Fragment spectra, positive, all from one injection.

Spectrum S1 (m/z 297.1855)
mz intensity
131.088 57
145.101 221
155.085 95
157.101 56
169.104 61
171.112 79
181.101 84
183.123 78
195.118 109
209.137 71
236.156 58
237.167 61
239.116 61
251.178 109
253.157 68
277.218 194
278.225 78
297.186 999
Composition C20H25O2+; not identified further. RT 4.8 min.

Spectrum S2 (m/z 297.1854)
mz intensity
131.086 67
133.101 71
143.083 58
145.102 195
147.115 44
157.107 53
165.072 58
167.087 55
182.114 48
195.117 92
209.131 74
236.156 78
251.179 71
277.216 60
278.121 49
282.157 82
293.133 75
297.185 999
Composition C20H25O2+; not identified further. RT 4.8 min.

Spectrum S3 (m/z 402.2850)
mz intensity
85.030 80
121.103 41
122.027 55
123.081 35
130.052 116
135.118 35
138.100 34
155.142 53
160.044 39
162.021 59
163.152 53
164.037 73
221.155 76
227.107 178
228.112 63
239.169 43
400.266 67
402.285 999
Composition C21H40NO6+; not identified further. A better scan would help confirm this. RT 4.8 min.

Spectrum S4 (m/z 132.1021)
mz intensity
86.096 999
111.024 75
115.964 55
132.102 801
[M+H]+ of C6H13NO2; a weak lead is Leucine, CC(C)CC(N)C(=O)O or something close to it. Likely class: Carboxylic acids and derivatives. Confidence 0.64. RT 4.9 min.
Structure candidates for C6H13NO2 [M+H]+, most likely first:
  Leucine, CC(C)CC(N)C(=O)O: 64%
  Isoleucine, CCC(C)C(N)C(=O)O: 6%
  none of these: 30%
Fragment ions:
  86.096 C5H12N+ loss of CH2O2
  132.102 C6H14NO2+ (precursor)

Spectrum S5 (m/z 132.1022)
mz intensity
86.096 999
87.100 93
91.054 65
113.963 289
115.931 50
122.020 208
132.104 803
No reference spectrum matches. Tentative formulas, best first: C6H14NO2+ (36% of fragment height). Losses from the precursor: CH2O2 to 86.096. Low-mass fragments fit 86.096 C5H12N+. RT 4.8 min.

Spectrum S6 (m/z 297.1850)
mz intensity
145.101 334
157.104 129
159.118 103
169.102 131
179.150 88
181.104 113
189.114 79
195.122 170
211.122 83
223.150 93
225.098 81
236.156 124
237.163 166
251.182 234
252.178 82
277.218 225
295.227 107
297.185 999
Composition C20H25O2+; not identified further. RT 4.8 min.

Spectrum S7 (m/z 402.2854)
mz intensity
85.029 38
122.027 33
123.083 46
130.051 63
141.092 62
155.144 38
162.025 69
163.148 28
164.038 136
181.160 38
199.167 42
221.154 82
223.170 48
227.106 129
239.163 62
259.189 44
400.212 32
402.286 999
Composition C21H40NO6+; not identified further. A better scan would help confirm this. RT 4.8 min.

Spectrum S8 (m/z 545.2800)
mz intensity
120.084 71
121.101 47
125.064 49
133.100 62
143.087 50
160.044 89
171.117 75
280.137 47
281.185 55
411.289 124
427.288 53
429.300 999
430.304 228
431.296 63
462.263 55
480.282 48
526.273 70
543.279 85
Ion formula probably C27H45O9S+. Likely class: Steroids and steroid derivatives. A better scan would help confirm this. Confidence 0.86. RT 4.8 min.
Fragment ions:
  121.101 C9H13+
  133.100 C10H13+
  143.087 C11H11+
  171.117 C13H15+
  411.289 C24H43O3S+
  429.300 C24H45O4S+
  431.296 C23H43O7+

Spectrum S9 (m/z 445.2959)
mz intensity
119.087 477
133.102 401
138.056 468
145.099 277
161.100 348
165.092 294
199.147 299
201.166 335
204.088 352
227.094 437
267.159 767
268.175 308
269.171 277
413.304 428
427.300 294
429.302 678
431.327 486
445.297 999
Ion formula probably C27H41O5+. RT 4.9 min.

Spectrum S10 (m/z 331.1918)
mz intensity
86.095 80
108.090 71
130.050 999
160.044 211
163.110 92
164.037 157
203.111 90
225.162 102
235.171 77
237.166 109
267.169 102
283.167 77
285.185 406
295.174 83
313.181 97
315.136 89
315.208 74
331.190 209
Likely formula C20H26O4 ([M+H]+, ion C20H27O4+). Much of the strong signal is not assigned to this ion. RT 4.9 min.

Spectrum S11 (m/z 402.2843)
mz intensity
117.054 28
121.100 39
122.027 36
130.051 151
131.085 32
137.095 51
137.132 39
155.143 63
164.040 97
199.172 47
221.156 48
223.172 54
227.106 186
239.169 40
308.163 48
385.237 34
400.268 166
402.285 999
Composition C21H40NO6+; not identified further. A better scan would help confirm this. RT 4.8 min.

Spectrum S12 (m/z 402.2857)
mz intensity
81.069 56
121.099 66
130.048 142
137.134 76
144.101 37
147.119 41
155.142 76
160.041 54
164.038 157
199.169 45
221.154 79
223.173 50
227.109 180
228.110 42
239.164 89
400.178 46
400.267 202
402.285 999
Composition C21H40NO6+; not identified further. A better scan would help confirm this. RT 4.7 min.

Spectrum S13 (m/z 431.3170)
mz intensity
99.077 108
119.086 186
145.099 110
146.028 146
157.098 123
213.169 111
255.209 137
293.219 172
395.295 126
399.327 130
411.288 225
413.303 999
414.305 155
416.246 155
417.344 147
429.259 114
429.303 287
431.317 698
Ion formula probably C27H43O4+. RT 4.9 min.

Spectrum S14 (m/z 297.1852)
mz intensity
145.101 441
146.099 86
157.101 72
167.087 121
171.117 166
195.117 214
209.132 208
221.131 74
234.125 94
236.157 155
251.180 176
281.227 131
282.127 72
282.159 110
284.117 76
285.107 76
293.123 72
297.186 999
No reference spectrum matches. Tentative formulas, best first: C20H25O2+ (54% of fragment height). Assuming C20H25O2+: assigned ions: 251.180 C19H23+, 221.131 C17H17+, 209.132 C16H17+, 195.117 C15H15+, 171.117 C13H15+, 157.101 C12H13+, 145.101 C11H13+. Losses from the precursor: CH2O2 to 251.180. RT 4.8 min.

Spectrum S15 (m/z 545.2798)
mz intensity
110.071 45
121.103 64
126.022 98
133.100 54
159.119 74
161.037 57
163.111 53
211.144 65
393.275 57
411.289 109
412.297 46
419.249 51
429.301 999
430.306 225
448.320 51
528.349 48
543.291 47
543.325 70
Ion formula probably C27H45O9S+. A better scan would help confirm this. Confidence 0.83. RT 4.8 min.
Fragment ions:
  121.103 C9H13+
  133.100 C10H13+
  159.119 C9H19S+
  163.111 C11H15O+
  411.289 C24H43O3S+
  419.249 C21H39O6S+
  429.301 C24H45O4S+

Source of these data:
Species: Mus musculus
Acquired on: maXis
Method: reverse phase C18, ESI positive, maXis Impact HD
Extract: ethanol-water (9:1)
Antibiotics: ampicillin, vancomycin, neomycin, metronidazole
Health: NASH, obesity, HCC,CD8KO, ABX
Strain: C57Bl/6
Genotype: Cd8a knockout
Material: feces
Time: 11 months
Treatment: high-fat diet
Project: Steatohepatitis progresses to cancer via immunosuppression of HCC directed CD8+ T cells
